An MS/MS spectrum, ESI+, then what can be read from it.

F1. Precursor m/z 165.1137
large [> 20 %]: [83.060 [C4H7N2+ (loss of C4H6N2)] 95.060 [C5H7N2+ (loss of C3H6N2)] 97.076 [C5H9N2+ (loss of C3H4N2)] 111.079 138.102 [C7H12N3+ (loss of HCN)] 165.113 [C8H13N4+ (precursor)]]
small [≤ 20 %]: [56.050 [C3H6N+] 58.065 [C3H8N+] 68.049 [C4H6N+ (loss of C4H7N3)] 69.045 [C3H5N2+ (loss of C5H8N2)] 70.065 [C4H8N+ (loss of C4H5N3)] 80.049 [C5H6N+ (loss of C3H7N3)] 81.045 [C4H5N2+ (loss of C4H8N2)] 82.065 [C5H8N+ (loss of C3H5N3)] 85.076 [C4H9N2+ (loss of C4H4N2)] 96.055 [C4H6N3+ (loss of C4H7N)] 96.081 [C6H10N+ (loss of C2H3N3)] 97.064 107.060 [C6H7N2+ (loss of C2H6N2)] 109.076 [C6H9N2+ (loss of C2H4N2)] 110.071 [C5H8N3+ (loss of C3H5N)] 111.091 [C6H11N2+ (loss of C2H2N2)] 121.076 [C7H9N2+ (loss of CH4N2)] 122.071 [C6H8N3+ (loss of C2H5N)] 124.087 [C6H10N3+ (loss of C2H3N)] 125.095 136.087 [C7H10N3+ (loss of CH3N)] 148.087 [C8H10N3+ (loss of NH3)]]
Assignment: Likely formula C8H12N4 ([M+H]+, ion C8H13N4+). (p = 0.80). Observed at 63 s.
Chance of each structure for C8H12N4 [M+H]+: Azobisisobutyronitrile, CC(C)(C#N)N=NC(C)(C)C#N, p=0.08; 1,5-diazocane-1,5-dicarbonitrile, N#CN1CCCN(C#N)CCC1, p=0.07; not listed, p=0.85

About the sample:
MS platform: Q Exactive
Run details: run type: blank
Title: BAAT knockout mouse metabolome
Repository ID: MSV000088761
